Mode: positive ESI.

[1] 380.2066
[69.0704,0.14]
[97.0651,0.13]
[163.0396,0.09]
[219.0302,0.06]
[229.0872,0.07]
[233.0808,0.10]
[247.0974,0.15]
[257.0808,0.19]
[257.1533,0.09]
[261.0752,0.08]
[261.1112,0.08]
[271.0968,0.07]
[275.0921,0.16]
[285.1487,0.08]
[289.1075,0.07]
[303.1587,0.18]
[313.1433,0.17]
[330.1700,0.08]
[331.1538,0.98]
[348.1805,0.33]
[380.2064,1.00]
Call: Ion formula probably C20H30NO6+. Confidence 0.87.
Assigned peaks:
m/z 69.0704 C5H9+
m/z 97.0651 C6H9O+
m/z 163.0396 C9H7O3+
m/z 233.0808 C13H13O4+
m/z 247.0974 C14H15O4+
m/z 257.1533 C17H21O2+
m/z 261.1112 C15H17O4+
m/z 285.1487 C18H21O3+ loss of C2H9NO3
m/z 303.1587 C18H23O4+ loss of C2H7NO2
m/z 313.1433 C19H21O4+ loss of CH9NO2
m/z 330.1700 C19H24NO4+ loss of CH6O2
m/z 331.1538 C19H23O5+ loss of CH7NO
m/z 348.1805 C19H26NO5+ loss of CH4O
m/z 380.2064 precursor

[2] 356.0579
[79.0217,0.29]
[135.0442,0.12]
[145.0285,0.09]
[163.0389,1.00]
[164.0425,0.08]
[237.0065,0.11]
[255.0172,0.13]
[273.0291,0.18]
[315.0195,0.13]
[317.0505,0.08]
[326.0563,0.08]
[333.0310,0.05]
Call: Ranked ion formulas (unconfirmed): C10H18N3O7S2+ (67% of fragment height).

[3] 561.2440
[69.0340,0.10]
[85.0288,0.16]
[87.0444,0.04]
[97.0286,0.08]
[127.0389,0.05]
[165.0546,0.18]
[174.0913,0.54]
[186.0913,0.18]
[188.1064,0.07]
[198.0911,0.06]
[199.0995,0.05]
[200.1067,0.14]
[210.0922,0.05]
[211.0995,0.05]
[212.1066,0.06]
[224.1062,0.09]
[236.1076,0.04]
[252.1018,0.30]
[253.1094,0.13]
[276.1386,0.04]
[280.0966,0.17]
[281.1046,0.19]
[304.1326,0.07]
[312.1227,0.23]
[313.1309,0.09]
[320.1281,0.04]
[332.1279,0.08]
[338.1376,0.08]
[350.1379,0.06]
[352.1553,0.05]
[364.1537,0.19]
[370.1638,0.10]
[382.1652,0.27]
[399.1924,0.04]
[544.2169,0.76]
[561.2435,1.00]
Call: Ion formula probably C28H37N2O10+. Confidence 0.88.
Assigned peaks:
m/z 69.0340 C4H5O+
m/z 85.0288 C4H5O2+
m/z 87.0444 C4H7O2+
m/z 97.0286 C5H5O2+
m/z 127.0389 C6H7O3+
m/z 165.0546 C9H9O3+
m/z 174.0913 C11H12NO+
m/z 186.0913 C12H12NO+
m/z 188.1064 C12H14NO+
m/z 198.0911 C13H12NO+
m/z 200.1067 C13H14NO+
m/z 210.0922 C14H12NO+
m/z 212.1066 C14H14NO+
m/z 224.1062 C15H14NO+
m/z 236.1076 C16H14NO+
m/z 252.1018 C16H14NO2+
m/z 253.1094 C16H15NO2+•
m/z 276.1386 C19H18NO+
m/z 280.0966 C17H14NO3+
m/z 281.1046 C17H15NO3+•
m/z 304.1326 C20H18NO2+
m/z 312.1227 C18H18NO4+
m/z 313.1309 C18H19NO4+•
m/z 320.1281 C20H18NO3+
m/z 338.1376 C20H20NO4+
m/z 350.1379 C21H20NO4+
m/z 352.1553 C21H22NO4+
m/z 364.1537 C22H22NO4+
m/z 370.1638 C21H24NO5+
m/z 382.1652 C22H24NO5+
m/z 399.1924 C22H27N2O5+
m/z 544.2169 C28H34NO10+ loss of NH3
m/z 561.2435 precursor

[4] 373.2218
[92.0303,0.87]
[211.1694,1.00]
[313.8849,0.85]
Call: Ion formula C19H33O7+; adduct and structure open. This scan alone may not settle the call. Much of the strong signal is not assigned to this ion.

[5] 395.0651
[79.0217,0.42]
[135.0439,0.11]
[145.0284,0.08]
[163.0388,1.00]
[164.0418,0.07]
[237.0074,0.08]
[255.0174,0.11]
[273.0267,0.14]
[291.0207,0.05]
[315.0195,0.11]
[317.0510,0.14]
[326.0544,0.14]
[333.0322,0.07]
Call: Ranked ion formulas (unconfirmed): C15H15N4O7S+ (78% of fragment height). The first would be C15H14N4O7S as [M+H]+. Under C15H15N4O7S+: fragments: 317.0510 C13H9N4O6+, 255.0174 C8H7N4O4S+, 237.0074 C8H5N4O3S+, 163.0388 C9H7O3+, 145.0284 C9H5O2+, 135.0439 C8H7O2+, 79.0217 C2H7OS+.

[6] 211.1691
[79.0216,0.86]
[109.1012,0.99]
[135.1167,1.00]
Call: Ion formula C13H23O2+; adduct and structure open. May be an in-source fragment. Confidence 0.97.
Assigned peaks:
m/z 109.1012 C8H13+
m/z 135.1167 C10H15+ loss of C3H8O2

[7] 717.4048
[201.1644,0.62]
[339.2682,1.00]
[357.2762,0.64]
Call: Ion formula C36H61O14+; adduct and structure open. Class: Steroids and steroid derivatives. Confidence 0.99.
Assigned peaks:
m/z 201.1644 C15H21+
m/z 339.2682 C24H35O+

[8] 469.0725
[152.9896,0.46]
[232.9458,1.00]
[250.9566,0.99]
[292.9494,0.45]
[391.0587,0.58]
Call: Reads as inorganic or metal-containing ion. Confidence 0.80.
